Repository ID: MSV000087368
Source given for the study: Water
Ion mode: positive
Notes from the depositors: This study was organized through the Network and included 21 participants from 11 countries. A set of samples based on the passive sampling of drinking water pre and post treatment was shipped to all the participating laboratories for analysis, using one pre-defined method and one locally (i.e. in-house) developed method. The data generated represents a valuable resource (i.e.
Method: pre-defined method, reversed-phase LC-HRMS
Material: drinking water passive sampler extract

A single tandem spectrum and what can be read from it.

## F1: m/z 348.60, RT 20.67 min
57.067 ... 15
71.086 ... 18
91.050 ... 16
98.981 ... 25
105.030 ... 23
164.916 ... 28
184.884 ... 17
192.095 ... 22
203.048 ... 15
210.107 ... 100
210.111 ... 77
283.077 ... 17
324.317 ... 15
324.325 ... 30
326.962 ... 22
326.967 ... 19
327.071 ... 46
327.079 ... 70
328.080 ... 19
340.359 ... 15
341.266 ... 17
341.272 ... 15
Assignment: By mass alone: 71.086 C5H11+.
